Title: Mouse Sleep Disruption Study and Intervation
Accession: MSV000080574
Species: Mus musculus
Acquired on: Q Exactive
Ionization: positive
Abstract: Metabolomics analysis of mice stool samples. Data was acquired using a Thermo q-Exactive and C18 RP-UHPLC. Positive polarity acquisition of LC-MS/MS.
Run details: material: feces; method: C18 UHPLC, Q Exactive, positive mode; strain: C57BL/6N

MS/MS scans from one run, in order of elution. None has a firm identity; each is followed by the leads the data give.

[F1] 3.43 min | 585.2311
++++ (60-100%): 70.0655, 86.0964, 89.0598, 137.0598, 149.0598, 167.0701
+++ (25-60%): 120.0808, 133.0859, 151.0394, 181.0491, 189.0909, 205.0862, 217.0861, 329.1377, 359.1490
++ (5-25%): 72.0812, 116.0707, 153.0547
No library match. Candidate ion formulas, none certain: C26H37N2O13+ (100% of fragment height). Fragments with one fitting formula: 116.0707 C5H10NO2+, 89.0598 C4H9O2+, 86.0964 C5H12N+, 72.0812 C4H10N+, 70.0655 C4H8N+. Often a marker: 89.0598 (polyethylene glycol unit), 86.0964 (leucine or isoleucine immonium), 70.0655 (proline immonium); isomers are possible.

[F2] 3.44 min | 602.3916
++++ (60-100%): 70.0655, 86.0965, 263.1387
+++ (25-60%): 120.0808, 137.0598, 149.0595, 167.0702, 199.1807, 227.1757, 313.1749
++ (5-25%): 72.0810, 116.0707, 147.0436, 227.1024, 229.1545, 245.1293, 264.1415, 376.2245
Likely formula C32H51N5O6 ([M+H]+, ion C32H52N5O6+). A better scan would help confirm this.
Fragment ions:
- m/z 70.0655 C4H8N+
- m/z 72.0810 C4H10N+
- m/z 86.0965 C5H12N+
- m/z 116.0707 C5H10NO2+
- m/z 137.0598 C8H9O2+
- m/z 147.0436 C9H7O2+
- m/z 149.0595 C9H9O2+
- m/z 167.0702 C9H11O3+
- m/z 199.1807 C11H23N2O+
- m/z 227.1024 C10H15N2O4+
- m/z 227.1757 C12H23N2O2+
- m/z 229.1545 C11H21N2O3+
- m/z 245.1293 C14H17N2O2+
- m/z 263.1387 C14H19N2O3+
- m/z 313.1749 C15H25N2O5+

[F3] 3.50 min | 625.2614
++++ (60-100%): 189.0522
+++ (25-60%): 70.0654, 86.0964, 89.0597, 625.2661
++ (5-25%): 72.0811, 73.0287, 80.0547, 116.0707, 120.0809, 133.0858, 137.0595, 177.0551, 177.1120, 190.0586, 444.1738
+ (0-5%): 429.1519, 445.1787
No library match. No confident formula. Fragments with one fitting formula: 116.0707 C5H10NO2+, 89.0597 C4H9O2+, 86.0964 C5H12N+, 73.0287 C3H5O2+, 72.0811 C4H10N+, 70.0654 C4H8N+. Often a marker: 89.0597 (polyethylene glycol unit), 86.0964 (leucine or isoleucine immonium), 70.0654 (proline immonium); isomers are possible.

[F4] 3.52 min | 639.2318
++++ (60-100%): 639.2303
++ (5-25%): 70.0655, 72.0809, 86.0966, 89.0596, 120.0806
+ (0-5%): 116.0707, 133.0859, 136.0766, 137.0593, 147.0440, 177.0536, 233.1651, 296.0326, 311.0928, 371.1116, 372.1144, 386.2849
Likely formula C34H36N2O9 ([M+Na]+, ion C34H36N2NaO9+). This ion alone may not settle the call.
Fragment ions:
- m/z 70.0655 C4H8N+
- m/z 72.0809 C4H10N+
- m/z 86.0966 C5H12N+
- m/z 116.0707 C5H10NO2+
- m/z 136.0766 C8H10NO+
- m/z 137.0593 C8H9O2+
- m/z 147.0440 C9H7O2+
- m/z 177.0536 C10H9O3+
- m/z 233.1651 C14H21N2O+
- m/z 311.0928 C18H15O5+
- m/z 639.2303 C34H36N2NaO9+ (precursor)

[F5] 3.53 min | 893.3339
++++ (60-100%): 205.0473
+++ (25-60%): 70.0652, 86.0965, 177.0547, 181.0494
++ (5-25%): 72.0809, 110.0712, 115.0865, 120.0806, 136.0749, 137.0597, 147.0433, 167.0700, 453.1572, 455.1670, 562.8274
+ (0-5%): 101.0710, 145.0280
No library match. No confident formula. Fragments with one fitting formula: 115.0865 C5H11N2O+, 86.0965 C5H12N+, 72.0809 C4H10N+, 70.0652 C4H8N+. Often a marker: 86.0965 (leucine or isoleucine immonium), 70.0652 (proline immonium); isomers are possible.

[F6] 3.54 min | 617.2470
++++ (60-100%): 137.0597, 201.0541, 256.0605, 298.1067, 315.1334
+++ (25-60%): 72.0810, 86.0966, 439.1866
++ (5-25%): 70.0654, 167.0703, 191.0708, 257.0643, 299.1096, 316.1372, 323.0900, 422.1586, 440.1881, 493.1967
Likely formula C34H36N2O9 ([M+H]+, ion C34H37N2O9+).
Fragment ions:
- m/z 70.0654 C4H8N+
- m/z 72.0810 C4H10N+
- m/z 86.0966 C5H12N+
- m/z 137.0597 C8H9O2+
- m/z 167.0703 C9H11O3+
- m/z 191.0708 C11H11O3+
- m/z 201.0541 C12H9O3+
- m/z 256.0605 C14H10NO4+
- m/z 298.1067 C17H16NO4+
- m/z 315.1334 C17H19N2O4+
- m/z 323.0900 C19H15O5+
- m/z 422.1586 C24H24NO6+
- m/z 439.1866 C24H27N2O6+
- m/z 493.1967 C27H29N2O7+

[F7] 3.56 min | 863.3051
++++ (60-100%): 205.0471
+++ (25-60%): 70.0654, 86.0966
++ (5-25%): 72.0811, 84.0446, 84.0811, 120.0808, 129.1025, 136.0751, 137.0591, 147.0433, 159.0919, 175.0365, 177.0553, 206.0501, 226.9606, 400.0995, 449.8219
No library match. No confident formula. Fragments with one fitting formula: 159.0919 C10H11N2+, 129.1025 C6H13N2O+, 86.0966 C5H12N+, 84.0811 C5H10N+, 84.0446 C4H6NO+, 72.0811 C4H10N+, 70.0654 C4H8N+. Often a marker: 86.0966 (leucine or isoleucine immonium), 70.0654 (proline immonium); isomers are possible.

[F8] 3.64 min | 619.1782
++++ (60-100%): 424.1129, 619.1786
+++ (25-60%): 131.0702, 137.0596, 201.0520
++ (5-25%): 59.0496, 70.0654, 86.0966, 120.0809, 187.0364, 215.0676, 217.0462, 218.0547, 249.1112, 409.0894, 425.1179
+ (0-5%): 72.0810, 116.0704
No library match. No confident formula. Fragments with one fitting formula: 116.0704 C5H10NO2+, 86.0966 C5H12N+, 72.0810 C4H10N+, 70.0654 C4H8N+, 59.0496 C3H7O+. Often a marker: 86.0966 (leucine or isoleucine immonium), 70.0654 (proline immonium); isomers are possible.

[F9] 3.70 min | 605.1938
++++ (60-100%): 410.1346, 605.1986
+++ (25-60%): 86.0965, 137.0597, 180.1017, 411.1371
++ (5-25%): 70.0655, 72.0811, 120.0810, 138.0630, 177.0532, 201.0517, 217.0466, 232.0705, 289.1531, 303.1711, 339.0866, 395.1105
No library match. No confident formula. Fragments with one fitting formula: 86.0965 C5H12N+, 72.0811 C4H10N+, 70.0655 C4H8N+. Often a marker: 86.0965 (leucine or isoleucine immonium), 70.0655 (proline immonium); isomers are possible.

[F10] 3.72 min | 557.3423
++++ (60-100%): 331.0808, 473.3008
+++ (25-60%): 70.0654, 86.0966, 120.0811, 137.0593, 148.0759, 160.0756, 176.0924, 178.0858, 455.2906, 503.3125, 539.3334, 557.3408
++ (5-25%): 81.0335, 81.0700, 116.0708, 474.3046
Ion formula C28H49N2O9+; adduct and structure open.
Fragment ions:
- m/z 70.0654 C4H8N+
- m/z 81.0335 C5H5O+
- m/z 81.0700 C6H9+
- m/z 86.0966 C5H12N+
- m/z 116.0708 C5H10NO2+
- m/z 137.0593 C8H9O2+
- m/z 148.0759 C9H10NO+
- m/z 160.0756 C10H10NO+
- m/z 176.0924 C7H14NO4+
- m/z 178.0858 C10H12NO2+
- m/z 455.2906 C27H39N2O4+
- m/z 473.3008 C27H41N2O5+ (CH8O4 lost)
- m/z 503.3125 C28H43N2O6+ (3 H2O lost)
- m/z 539.3334 C28H47N2O8+ (H2O lost)
- m/z 557.3408 C28H49N2O9+ (precursor)

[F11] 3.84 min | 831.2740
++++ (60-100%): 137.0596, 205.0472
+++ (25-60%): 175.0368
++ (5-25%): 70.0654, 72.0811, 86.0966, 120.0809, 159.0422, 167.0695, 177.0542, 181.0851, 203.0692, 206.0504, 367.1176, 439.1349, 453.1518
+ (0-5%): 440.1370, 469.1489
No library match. No confident formula. Fragments with one fitting formula: 86.0966 C5H12N+, 72.0811 C4H10N+, 70.0654 C4H8N+. Often a marker: 70.0654 (proline immonium); isomers are possible.

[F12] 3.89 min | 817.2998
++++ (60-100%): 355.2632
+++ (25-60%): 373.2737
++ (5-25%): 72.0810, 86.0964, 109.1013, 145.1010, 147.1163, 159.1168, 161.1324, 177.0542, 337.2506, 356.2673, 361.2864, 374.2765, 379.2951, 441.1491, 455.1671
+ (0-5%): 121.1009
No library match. No confident formula. Fragments with one fitting formula: 161.1324 C12H17+, 159.1168 C12H15+, 147.1163 C11H15+, 145.1010 C11H13+, 109.1013 C8H13+, 86.0964 C5H12N+, 72.0810 C4H10N+.

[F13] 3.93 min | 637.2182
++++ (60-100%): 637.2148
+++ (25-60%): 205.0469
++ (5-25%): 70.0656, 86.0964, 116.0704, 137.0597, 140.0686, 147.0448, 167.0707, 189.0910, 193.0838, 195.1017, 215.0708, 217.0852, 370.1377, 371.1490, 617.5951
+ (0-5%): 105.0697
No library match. No confident formula. Fragments with one fitting formula: 116.0704 C5H10NO2+, 105.0697 C8H9+, 86.0964 C5H12N+, 70.0656 C4H8N+. Often a marker: 86.0964 (leucine or isoleucine immonium), 70.0656 (proline immonium); isomers are possible.

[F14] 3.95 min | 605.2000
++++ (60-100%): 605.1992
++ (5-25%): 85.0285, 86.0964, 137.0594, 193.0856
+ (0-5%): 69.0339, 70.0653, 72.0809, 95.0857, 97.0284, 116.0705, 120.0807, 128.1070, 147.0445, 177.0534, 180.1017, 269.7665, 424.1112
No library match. No confident formula. Fragments with one fitting formula: 116.0705 C5H10NO2+, 95.0857 C7H11+, 86.0964 C5H12N+, 85.0285 C4H5O2+, 72.0809 C4H10N+, 70.0653 C4H8N+, 69.0339 C4H5O+. Often a marker: 86.0964 (leucine or isoleucine immonium); isomers are possible.

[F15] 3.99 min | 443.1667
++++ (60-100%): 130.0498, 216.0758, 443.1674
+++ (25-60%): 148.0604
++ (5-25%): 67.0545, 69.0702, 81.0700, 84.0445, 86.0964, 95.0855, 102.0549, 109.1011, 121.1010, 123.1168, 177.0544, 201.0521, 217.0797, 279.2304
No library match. Candidate ion formulas, none certain: C20H31N2O5S2+ (100% of fragment height). Fragments with one fitting formula: 130.0498 C5H8NO3+, 123.1168 C9H15+, 121.1010 C9H13+, 109.1011 C8H13+, 102.0549 C4H8NO2+, 95.0855 C7H11+, 86.0964 C5H12N+, 84.0445 C4H6NO+, 81.0700 C6H9+, 69.0702 C5H9+, 67.0545 C5H7+. Often a marker: 84.0445 (glutamate or glutamine fragment); isomers are possible.

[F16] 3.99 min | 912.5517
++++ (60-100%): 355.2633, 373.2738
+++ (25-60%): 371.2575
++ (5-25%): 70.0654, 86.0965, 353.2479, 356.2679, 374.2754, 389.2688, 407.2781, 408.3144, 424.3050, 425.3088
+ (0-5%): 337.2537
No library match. No confident formula. Fragments with one fitting formula: 86.0965 C5H12N+, 70.0654 C4H8N+.

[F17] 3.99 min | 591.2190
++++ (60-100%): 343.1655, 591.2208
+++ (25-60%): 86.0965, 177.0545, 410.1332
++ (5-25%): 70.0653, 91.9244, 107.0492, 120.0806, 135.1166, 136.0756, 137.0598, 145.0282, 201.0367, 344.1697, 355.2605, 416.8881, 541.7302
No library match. No confident formula. Fragments with one fitting formula: 135.1166 C10H15+, 86.0965 C5H12N+, 70.0653 C4H8N+. Often a marker: 86.0965 (leucine or isoleucine immonium), 70.0653 (proline immonium); isomers are possible.

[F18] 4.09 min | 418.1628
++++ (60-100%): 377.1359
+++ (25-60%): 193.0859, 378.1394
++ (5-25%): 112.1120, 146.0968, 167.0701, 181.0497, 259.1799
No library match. No confident formula. Fragments with one fitting formula: 146.0968 C10H12N+, 112.1120 C7H14N+.

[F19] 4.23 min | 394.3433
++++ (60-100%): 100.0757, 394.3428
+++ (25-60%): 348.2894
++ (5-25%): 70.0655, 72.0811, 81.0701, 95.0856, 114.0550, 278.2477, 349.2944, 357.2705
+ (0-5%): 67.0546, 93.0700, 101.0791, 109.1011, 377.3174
Tentative composition C23H44N3O2+. A better scan would help confirm this.
Structure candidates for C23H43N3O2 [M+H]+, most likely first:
- 10% CCCCCC=CCC=CCCCC(=O)NCCCCNCCCNC(C)=O (in silico)
- 90% not listed
Fragment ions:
- m/z 67.0546 C5H7+
- m/z 70.0655 C4H8N+
- m/z 72.0811 C4H10N+
- m/z 81.0701 C6H9+
- m/z 93.0700 C7H9+
- m/z 95.0856 C7H11+
- m/z 100.0757 C5H10NO+
- m/z 109.1011 C8H13+
- m/z 114.0550 C5H8NO2+
- m/z 278.2477 C18H32NO+
- m/z 348.2894 C22H38NO2+ (CH6N2 lost)
- m/z 377.3174 C23H41N2O2+ (NH3 lost)
- m/z 394.3428 C23H44N3O2+ (precursor)

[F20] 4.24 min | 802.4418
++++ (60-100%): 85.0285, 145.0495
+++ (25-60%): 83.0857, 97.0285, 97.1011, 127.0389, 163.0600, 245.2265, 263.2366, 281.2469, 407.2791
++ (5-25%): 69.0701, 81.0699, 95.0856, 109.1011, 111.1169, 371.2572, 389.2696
Tentative composition C36H68NO18+.
Fragment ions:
- m/z 69.0701 C5H9+
- m/z 81.0699 C6H9+
- m/z 83.0857 C6H11+
- m/z 85.0285 C4H5O2+
- m/z 95.0856 C7H11+
- m/z 97.0285 C5H5O2+
- m/z 97.1011 C7H13+
- m/z 109.1011 C8H13+
- m/z 111.1169 C8H15+
- m/z 127.0389 C6H7O3+
- m/z 145.0495 C6H9O4+
- m/z 163.0600 C6H11O5+
- m/z 245.2265 C18H29+
- m/z 263.2366 C18H31O+
- m/z 281.2469 C18H33O2+
- m/z 371.2572 C24H35O3+
- m/z 389.2696 C24H37O4+
- m/z 407.2791 C24H39O5+

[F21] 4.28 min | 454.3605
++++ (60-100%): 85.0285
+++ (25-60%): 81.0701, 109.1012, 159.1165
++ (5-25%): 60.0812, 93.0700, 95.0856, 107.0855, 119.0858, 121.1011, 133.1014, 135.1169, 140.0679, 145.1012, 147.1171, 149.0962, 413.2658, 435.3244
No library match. No confident formula. Fragments with one fitting formula: 159.1165 C12H15+, 149.0962 C10H13O+, 147.1171 C11H15+, 145.1012 C11H13+, 135.1169 C10H15+, 133.1014 C10H13+, 121.1011 C9H13+, 119.0858 C9H11+, 109.1012 C8H13+, 107.0855 C8H11+, 95.0856 C7H11+, 93.0700 C7H9+, 85.0285 C4H5O2+, 81.0701 C6H9+, 60.0812 C3H10N+. Often a marker: 85.0285 (the acylcarnitine marker); isomers are possible.

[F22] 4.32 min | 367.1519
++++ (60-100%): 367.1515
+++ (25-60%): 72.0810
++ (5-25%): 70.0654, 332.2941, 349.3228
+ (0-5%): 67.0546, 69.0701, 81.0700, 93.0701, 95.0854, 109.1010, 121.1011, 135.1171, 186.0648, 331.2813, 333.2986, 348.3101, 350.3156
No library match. No confident formula. Fragments with one fitting formula: 135.1171 C10H15+, 121.1011 C9H13+, 109.1010 C8H13+, 95.0854 C7H11+, 93.0701 C7H9+, 81.0700 C6H9+, 72.0810 C4H10N+, 70.0654 C4H8N+, 69.0701 C5H9+, 67.0546 C5H7+. Often a marker: 70.0654 (proline immonium); isomers are possible.

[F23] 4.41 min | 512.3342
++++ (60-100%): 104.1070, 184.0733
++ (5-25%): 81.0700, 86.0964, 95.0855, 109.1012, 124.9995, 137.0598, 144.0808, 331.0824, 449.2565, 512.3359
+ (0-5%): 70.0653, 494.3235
A weak lead: LPC 16:0;O, C24H50NO8P, [M+H]+.
Fragment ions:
- m/z 70.0653 C4H8N+
- m/z 81.0700 C6H9+
- m/z 86.0964 C5H12N+
- m/z 95.0855 C7H11+
- m/z 104.1070 C5H14NO+
- m/z 109.1012 C8H13+
- m/z 124.9995 C2H6O4P+
- m/z 137.0598 C8H9O2+
- m/z 144.0808 C10H10N+
- m/z 184.0733 C5H15NO4P+
- m/z 494.3235 C24H49NO7P+ (H2O lost)
- m/z 512.3359 C24H51NO8P+ (precursor)

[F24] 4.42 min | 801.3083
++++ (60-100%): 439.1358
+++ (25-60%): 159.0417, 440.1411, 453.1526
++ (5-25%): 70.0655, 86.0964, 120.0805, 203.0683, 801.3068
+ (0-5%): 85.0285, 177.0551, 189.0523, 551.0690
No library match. No confident formula. Fragments with one fitting formula: 86.0964 C5H12N+, 70.0655 C4H8N+.

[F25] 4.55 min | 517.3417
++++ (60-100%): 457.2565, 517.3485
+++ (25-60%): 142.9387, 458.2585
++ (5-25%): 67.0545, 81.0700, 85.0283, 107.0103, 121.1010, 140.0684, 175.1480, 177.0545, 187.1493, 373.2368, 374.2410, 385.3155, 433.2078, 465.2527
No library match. No confident formula. Fragments with one fitting formula: 121.1010 C9H13+, 85.0283 C4H5O2+, 81.0700 C6H9+, 67.0545 C5H7+.
